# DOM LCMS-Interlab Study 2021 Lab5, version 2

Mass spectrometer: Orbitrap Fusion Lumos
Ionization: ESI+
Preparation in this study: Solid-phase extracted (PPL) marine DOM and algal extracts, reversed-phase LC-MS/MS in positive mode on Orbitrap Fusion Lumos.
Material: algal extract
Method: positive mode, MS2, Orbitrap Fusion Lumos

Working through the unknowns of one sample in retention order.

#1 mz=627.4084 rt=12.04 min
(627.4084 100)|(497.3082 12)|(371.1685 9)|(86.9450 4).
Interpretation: Best ion formula, uncertain: C32H60NaO10+.

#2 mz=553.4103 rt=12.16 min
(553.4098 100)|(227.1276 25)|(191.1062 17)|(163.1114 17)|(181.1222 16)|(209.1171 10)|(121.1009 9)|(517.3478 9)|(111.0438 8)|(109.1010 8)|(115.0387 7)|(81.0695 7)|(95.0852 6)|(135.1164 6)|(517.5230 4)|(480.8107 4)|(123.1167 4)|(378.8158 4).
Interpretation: Ranked ion formulas (unconfirmed): C32H57O7+ 0.75. If right, neutral C32H56O7, [M+H]+. Assuming C32H57O7+: peaks explained: 227.1276 C12H19O4+, 209.1171 C12H17O3+, 191.1062 C12H15O2+, 181.1222 C11H17O2+, 163.1114 C11H15O+, 135.1164 C10H15+, 123.1167 C9H15+, 121.1009 C9H13+, 115.0387 C5H7O3+, 111.0438 C6H7O2+, 109.1010 C8H13+, 95.0852 C7H11+, 81.0695 C6H9+. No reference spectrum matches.

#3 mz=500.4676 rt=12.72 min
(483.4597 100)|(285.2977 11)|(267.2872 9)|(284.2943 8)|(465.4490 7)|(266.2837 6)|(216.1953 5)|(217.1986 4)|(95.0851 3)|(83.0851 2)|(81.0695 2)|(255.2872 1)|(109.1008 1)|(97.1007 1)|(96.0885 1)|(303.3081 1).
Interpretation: Composition C30H62NO4+; not identified further. Some main peaks are unassigned, so the spectrum may be mixed.

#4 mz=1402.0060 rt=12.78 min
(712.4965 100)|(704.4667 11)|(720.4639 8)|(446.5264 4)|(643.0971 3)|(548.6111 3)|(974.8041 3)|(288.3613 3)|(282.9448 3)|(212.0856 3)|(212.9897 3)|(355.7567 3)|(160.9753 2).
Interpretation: Composition C74H142N2NaO20+; not identified further. This ion alone may not settle the call. Some main peaks are unassigned, so the spectrum may be mixed.

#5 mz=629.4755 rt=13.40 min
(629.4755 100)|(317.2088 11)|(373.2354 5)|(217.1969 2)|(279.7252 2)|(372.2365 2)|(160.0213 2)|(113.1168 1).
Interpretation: Best ion formula, uncertain: C37H66NaO6+.

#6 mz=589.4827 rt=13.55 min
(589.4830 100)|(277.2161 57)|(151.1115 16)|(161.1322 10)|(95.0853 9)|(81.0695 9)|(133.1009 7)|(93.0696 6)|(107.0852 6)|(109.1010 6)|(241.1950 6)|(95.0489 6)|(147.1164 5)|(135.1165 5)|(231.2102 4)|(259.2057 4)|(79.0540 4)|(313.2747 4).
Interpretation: Best ion formula, uncertain: C37H65O5+.
Annotated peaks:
m/z 79.0540 C6H7+
m/z 81.0695 C6H9+
m/z 93.0696 C7H9+
m/z 95.0489 C6H7O+
m/z 95.0853 C7H11+
m/z 107.0852 C8H11+
m/z 109.1010 C8H13+
m/z 133.1009 C10H13+
m/z 135.1165 C10H15+
m/z 147.1164 C11H15+
m/z 151.1115 C10H15O+
m/z 161.1322 C12H17+
m/z 231.2102 C17H27+
m/z 241.1950 C18H25+
m/z 259.2057 C18H27O+
m/z 277.2161 C18H29O2+
m/z 589.4830 C37H65O5+ precursor

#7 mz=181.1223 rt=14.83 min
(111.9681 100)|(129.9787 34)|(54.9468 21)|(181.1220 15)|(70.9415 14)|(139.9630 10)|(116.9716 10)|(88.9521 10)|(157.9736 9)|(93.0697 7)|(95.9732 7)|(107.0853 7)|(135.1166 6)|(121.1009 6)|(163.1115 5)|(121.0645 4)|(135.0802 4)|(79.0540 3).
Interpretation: Best ion formula, uncertain: C11H17O2+. Some main peaks are unassigned, so the spectrum may be mixed.

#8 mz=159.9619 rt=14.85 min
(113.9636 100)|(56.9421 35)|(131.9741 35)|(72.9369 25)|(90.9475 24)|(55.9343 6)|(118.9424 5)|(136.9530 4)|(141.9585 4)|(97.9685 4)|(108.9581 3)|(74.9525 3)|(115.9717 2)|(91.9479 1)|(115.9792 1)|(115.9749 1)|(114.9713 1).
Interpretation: Reads as inorganic or metal-containing ion.
